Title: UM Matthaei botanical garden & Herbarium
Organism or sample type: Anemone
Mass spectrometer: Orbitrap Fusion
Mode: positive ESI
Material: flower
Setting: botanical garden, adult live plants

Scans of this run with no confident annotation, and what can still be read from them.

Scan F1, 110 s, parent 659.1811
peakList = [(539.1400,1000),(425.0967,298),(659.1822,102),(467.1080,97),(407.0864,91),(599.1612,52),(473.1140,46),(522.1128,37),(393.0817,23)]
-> Tentative formulas, best first: C22H36N4O17P+ (100% of fragment height). If right, neutral C22H35N4O17P, [M+H]+. Assuming C22H36N4O17P+: assigned ions: 599.1612 C20H32N4O15P+, 467.1080 C16H24N2O12P+, 425.0967 C14H22N2O11P+, 407.0864 C14H20N2O10P+. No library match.

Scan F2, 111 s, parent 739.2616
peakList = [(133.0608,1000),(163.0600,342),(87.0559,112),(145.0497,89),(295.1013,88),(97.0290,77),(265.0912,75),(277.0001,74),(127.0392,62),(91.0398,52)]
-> Fragments with one fitting formula: 127.0392 C6H7O3+, 97.0290 C5H5O2+, 91.0398 C3H7O3+, 87.0559 C3H7N2O+. Formula: undetermined. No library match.

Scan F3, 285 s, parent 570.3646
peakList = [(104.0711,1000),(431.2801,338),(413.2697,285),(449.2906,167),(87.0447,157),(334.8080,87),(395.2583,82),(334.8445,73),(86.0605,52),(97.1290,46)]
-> Fragments with one fitting formula: 104.0711 C4H10NO2+, 87.0447 C4H7O2+, 86.0605 C4H8NO+. Formula: undetermined. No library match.

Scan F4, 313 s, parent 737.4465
peakList = [(437.3417,1000,"C30H45O2+"),(455.3520,421,"C30H47O3+"),(409.3470,343,"C29H45O+"),(203.1797,289,"C15H23+"),(133.0497,282,"C5H9O4+"),(189.1640,196,"C14H21+"),(201.1639,170,"C15H21+"),(391.3352,166,"C29H43+"),(207.1744,135,"C14H23O+"),(111.0809,123,"C7H11O+")]
-> [M+H]+ of C40H64O12; a weak lead is CC1(C)CCC2(C(=O)O)CCC3(C)C(=CCC4C5(C)CCC(OC6OCC(O)C(O)C6OC6OCC(O)C(O)C6O)C(C)(CO)C5CCC43C)C2C1 or something close to it. Likely class: Prenol lipids.
Candidates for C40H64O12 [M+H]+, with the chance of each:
CC1(C)CCC2(C(=O)O)CCC3(C)C(=CCC4C5(C)CCC(OC6OCC(O)C(O)C6OC6OCC(O)C(O)C6O)C(C)(CO)C5CCC43C)C2C1 11%
not listed 89%

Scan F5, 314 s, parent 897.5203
peakList = [(437.3413,1000,"C30H45O2+"),(85.0289,735,"C4H5O2+"),(129.0549,482,"C6H9O3+"),(455.3533,463,"C30H47O3+"),(293.1231,446,"C12H21O8+"),(409.3457,356,"C29H45O+"),(147.0653,329,"C6H11O4+"),(203.1791,303,"C15H23+"),(239.0914,289,"C12H15O5+"),(279.1074,277,"C11H19O8+")]
-> [M+H]+ of C47H76O16; a weak lead is CC1OC(OC2C(O)C(C)OC(OC3C(OC4CCC5(C)C(CCC6(C)C5CC=C5C7CC(C)(C)CCC7(C(=O)O)CCC56C)C4(C)CO)OCC(O)C3O)C2O)C(O)C(O)C1O or something close to it. Likely class: Prenol lipids.
Candidates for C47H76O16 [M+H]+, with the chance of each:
CC1OC(OC2C(O)C(C)OC(OC3C(OC4CCC5(C)C(CCC6(C)C5CC=C5C7CC(C)(C)CCC7(C(=O)O)CCC56C)C4(C)CO)OCC(O)C3O)C2O)C(O)C(O)C1O 18%
not listed 82%

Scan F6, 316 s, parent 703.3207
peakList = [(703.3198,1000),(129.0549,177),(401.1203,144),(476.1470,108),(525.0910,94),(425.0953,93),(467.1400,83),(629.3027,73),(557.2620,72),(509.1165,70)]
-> Neutral losses: C6H10O4 to 557.2620. Fragments with one fitting formula: 129.0549 C6H9O3+. Formula: undetermined. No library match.

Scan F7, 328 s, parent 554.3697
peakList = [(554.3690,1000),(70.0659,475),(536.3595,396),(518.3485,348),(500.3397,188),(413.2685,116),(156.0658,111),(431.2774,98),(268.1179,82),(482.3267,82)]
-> Neutral losses: H2O to 536.3595, 2 H2O to 518.3485, 3 H2O to 500.3397. Fragments with one fitting formula: 156.0658 C7H10NO3+, 70.0659 C4H8N+. Possible markers: 70.0659 (proline immonium). Formula: undetermined. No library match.

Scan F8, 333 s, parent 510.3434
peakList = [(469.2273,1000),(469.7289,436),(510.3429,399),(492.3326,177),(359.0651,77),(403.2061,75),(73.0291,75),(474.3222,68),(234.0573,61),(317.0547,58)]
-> Ion formula probably C28H48NO7+. This scan alone may not settle the call. Much of the strong signal is not assigned to this ion.

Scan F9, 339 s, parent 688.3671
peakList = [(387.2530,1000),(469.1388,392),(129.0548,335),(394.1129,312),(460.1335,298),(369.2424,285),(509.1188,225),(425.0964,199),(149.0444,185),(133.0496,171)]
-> Fragments with one fitting formula: 129.0548 C6H9O3+. Formula: undetermined. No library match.

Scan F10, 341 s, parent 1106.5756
peakList = [(469.3314,1000,"C30H45O4+"),(423.3257,575,"C29H43O2+"),(487.3422,516,"C30H47O5+"),(441.3364,197,"C29H45O3+"),(85.0290,192,"C4H5O2+"),(129.0549,162,"C6H9O3+"),(451.3209,145,"C30H43O3+"),(147.0651,113,"C6H11O4+"),(309.1190,89,"C12H21O9+"),(279.1078,82,"C11H19O8+")]
-> [M+NH4]+ of C53H84O23; a weak lead is CC1OC(OC2C(OC3CCC4(C)C(CCC5(C)C4CC=C4C6CC(C)(C(=O)O)CCC6(C(=O)OC6OC(COC7OC(CO)C(O)C(O)C7O)C(O)C(O)C6O)CCC45C)C3(C)C)OCC(O)C2O)C(O)C(O)C1O or something close to it. Likely class: Prenol lipids.

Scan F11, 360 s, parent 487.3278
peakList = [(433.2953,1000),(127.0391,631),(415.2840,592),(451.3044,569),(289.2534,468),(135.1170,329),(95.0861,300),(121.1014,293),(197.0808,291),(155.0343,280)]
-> Neutral losses: 3 H2O to 433.2953. Fragments with one fitting formula: 155.0343 C7H7O4+, 135.1170 C10H15+, 127.0391 C6H7O3+, 121.1014 C9H13+, 95.0861 C7H11+. Formula: undetermined. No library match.

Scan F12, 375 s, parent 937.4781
peakList = [(919.4671,1000,"C46H72NaO17+ (loss of H2O)"),(937.4722,156,"precursor"),(433.1333,112),(657.3120,105),(857.4564,96,"C43H69O17+ (loss of C3H5NaO)"),(747.5364,74),(171.0258,55,"C5H8NaO5+"),(747.6603,53),(451.1397,48,"C25H23O8+"),(905.4396,45)]
-> Ion formula probably C46H74NaO18+.

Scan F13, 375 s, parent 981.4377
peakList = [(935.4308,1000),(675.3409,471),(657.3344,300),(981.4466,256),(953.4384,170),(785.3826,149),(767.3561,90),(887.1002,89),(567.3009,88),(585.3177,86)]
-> Neutral losses: CH2O2 to 935.4308, C12H20O10 to 657.3344. Formula: undetermined. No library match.

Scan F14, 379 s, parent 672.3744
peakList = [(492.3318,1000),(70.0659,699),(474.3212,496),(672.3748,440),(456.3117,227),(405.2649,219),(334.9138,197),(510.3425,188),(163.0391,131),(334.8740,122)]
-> Fragments with one fitting formula: 70.0659 C4H8N+. Possible markers: 70.0659 (proline immonium). Tentative formulas, best first: C37H54NO10+ (78% of fragment height). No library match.

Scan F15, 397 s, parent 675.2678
peakList = [(675.2660,1000,"precursor"),(644.2458,137,"C34H36N4O9+•"),(643.2402,102,"C34H35N4O9+ (loss of CH4O)"),(657.2580,90,"C35H37N4O9+ (loss of H2O)"),(334.9260,64),(334.9661,53),(244.8847,32),(531.1652,29,"C30H27O9+"),(82.9166,29),(281.0880,26)]
-> Ion formula probably C35H39N4O10+.

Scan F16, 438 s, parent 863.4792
peakList = [(111.0444,1000,"C6H7O2+"),(259.0815,934,"C11H15O7+"),(437.3425,478,"C30H45O2+"),(241.0707,445,"C11H13O6+"),(203.1797,412,"C15H23+"),(277.0923,328,"C11H17O8+"),(189.1645,317,"C14H21+"),(409.3456,283,"C29H45O+"),(83.0498,267,"C5H7O+"),(201.1639,249,"C15H21+")]
-> Ion formula probably C46H71O15+.

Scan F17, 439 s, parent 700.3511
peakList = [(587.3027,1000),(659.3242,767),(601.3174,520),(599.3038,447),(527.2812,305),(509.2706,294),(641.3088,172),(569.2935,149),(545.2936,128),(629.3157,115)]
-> Tentative formulas, best first: C38H54NO9S+ (92% of fragment height). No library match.

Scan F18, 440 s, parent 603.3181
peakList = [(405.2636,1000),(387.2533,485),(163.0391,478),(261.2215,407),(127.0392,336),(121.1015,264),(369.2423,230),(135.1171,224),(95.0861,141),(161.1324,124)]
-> Fragments with one fitting formula: 161.1324 C12H17+, 135.1171 C10H15+, 127.0392 C6H7O3+, 121.1015 C9H13+, 95.0861 C7H11+. Tentative formulas, best first: C33H47O10+ (100% of fragment height). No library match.

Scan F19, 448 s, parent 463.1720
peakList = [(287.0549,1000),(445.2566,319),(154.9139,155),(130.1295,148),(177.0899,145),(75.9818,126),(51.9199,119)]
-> Ion formula probably C25H28NaO7+. Another ion of the same compound would help confirm this.

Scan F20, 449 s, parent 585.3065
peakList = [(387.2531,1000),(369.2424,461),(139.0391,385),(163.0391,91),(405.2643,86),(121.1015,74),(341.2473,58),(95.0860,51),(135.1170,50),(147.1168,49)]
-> Tentative formulas, best first: C33H45O9+ (100% of fragment height). Assuming C33H45O9+: assigned ions: 405.2643 C24H37O5+, 387.2531 C24H35O4+, 369.2424 C24H33O3+, 341.2473 C23H33O2+, 163.0391 C9H7O3+, 147.1168 C11H15+, 139.0391 C7H7O3+, 135.1170 C10H15+, 121.1015 C9H13+, 95.0860 C7H11+. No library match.

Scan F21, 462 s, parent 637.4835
peakList = [(637.4842,1000,"precursor"),(335.2591,573,"C21H35O3+"),(285.2208,401,"C20H29O+"),(267.2118,344,"C20H27+"),(95.0860,313,"C7H11+"),(559.2349,260),(81.0706,243,"C6H9+"),(109.1015,212,"C8H13+"),(121.1015,207,"C9H13+"),(201.1638,195,"C15H21+")]
-> Likely formula C41H64O5 ([M+H]+, ion C41H65O5+). Likely class: Glycerolipids.

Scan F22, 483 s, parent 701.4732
peakList = [(173.1326,1000,"C13H17+"),(401.2688,310,"C25H37O4+"),(255.2108,257,"C19H27+"),(351.2145,147),(185.1327,60,"C14H17+"),(407.2414,59,"C23H35O6+"),(69.0455,25)]
-> [M+H]+ of C45H64O6; a weak lead is CC(C)c1ccc2c(c1)CCC1C(C)(C(=O)OCC(CO)(CO)COC(=O)C3(C)CCCC4(C)c5ccc(C(C)C)cc5CCC34)CCCC21C or something close to it. Likely class: Prenol lipids.
Candidates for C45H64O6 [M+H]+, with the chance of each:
CC(C)c1ccc2c(c1)CCC1C(C)(C(=O)OCC(CO)(CO)COC(=O)C3(C)CCCC4(C)c5ccc(C(C)C)cc5CCC34)CCCC21C 30%
CC(C)c1ccc2c(c1)CCC1CC(C)(C(=O)OCC(CO)(CO)COC(=O)C3(C)CCC4(C)c5ccc(C(C)C)cc5CCC4C3)CCC21C 8%
CC(C)c1ccc2c(c1)CCC1C(C)C(C(=O)OCC(CO)(CO)COC(=O)C3(C)CCCC4(C)c5ccc(C(C)C)cc5CCC34)CCC21C 4%
not listed 58%

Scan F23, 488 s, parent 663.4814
peakList = [(663.4815,1000,"precursor"),(351.2143,248,"C18H32NaO5+"),(407.2405,180,"C21H36NaO6+"),(313.2740,31,"C19H37O3+"),(491.2614,5)]
-> [M+Na]+ of C37H68O8; a weak lead is CCCCCC(O)C=CC1C(O)CC(O)C1CCCCCCC(=O)OCC(O)COC(=O)CCCCCCCCCCC(C)C or something close to it.

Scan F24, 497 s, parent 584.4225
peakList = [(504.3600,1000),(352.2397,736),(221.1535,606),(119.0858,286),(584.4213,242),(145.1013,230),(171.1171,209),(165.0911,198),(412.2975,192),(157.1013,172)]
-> Fragments with one fitting formula: 171.1171 C13H15+, 157.1013 C12H13+, 145.1013 C11H13+, 119.0858 C9H11+. Tentative formulas, best first: C36H59NO3P+ (100% of fragment height). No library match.

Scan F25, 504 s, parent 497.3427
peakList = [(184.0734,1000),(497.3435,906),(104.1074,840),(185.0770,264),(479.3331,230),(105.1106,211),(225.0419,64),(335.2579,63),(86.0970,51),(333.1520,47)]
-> The ion is C24H51NO7P+. Likely class: Glycerophospholipids. The selected precursor is its M+1 isotope peak.
